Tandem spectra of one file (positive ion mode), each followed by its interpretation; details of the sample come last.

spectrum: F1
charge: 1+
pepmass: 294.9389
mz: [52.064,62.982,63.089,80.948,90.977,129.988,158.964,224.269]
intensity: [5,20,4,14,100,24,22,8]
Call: Likely inorganic or metal-containing ion. RT = 12.7 min

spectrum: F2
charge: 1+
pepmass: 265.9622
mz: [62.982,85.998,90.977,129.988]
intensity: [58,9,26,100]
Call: Likely inorganic or metal-containing ion. RT = 12.7 min

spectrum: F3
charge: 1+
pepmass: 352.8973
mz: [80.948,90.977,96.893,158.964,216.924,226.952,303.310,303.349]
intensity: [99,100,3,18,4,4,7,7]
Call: Likely inorganic or metal-containing ion. RT = 12.7 min

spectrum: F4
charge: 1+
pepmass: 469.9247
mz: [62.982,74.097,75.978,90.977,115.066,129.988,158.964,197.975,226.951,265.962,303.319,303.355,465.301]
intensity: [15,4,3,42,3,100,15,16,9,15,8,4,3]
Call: Likely inorganic or metal-containing ion. RT = 12.8 min

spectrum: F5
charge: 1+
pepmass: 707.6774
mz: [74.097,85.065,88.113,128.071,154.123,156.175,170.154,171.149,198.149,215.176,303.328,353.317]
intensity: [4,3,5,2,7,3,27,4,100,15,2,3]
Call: Fragments with one fitting formula: 170.154 C10H20NO+, 88.113 C5H14N+. No confident formula. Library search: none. RT = 12.8 min

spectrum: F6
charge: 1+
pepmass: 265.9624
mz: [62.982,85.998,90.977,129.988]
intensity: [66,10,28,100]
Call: Likely inorganic or metal-containing ion. RT = 12.8 min

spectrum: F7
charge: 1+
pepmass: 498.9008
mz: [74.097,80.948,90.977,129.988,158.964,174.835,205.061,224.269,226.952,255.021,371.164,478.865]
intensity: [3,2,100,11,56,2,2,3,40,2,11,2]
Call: Likely salt cluster ion: C7H3O10F6Na6+. RT = 12.9 min

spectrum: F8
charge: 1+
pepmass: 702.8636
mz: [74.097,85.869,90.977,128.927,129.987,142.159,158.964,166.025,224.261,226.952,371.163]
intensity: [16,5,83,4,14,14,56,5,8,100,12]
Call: Fragments with one fitting formula: 166.025 C6H4N3O3+, 74.097 C4H12N+. No confident formula. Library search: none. RT = 12.9 min

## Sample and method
Source given for the study: environmental samples
MS platform: Q Exactive HF
Study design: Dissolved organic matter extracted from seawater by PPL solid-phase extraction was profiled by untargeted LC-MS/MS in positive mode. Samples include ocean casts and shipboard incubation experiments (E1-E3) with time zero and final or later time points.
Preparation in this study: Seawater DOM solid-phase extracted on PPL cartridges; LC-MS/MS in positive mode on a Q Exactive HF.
Material: seawater dissolved organic matter
Method: LC-MS/MS positive mode, Q Exactive HF
Setting: incubation experiment E3
Extract: PPL solid-phase extraction
Title: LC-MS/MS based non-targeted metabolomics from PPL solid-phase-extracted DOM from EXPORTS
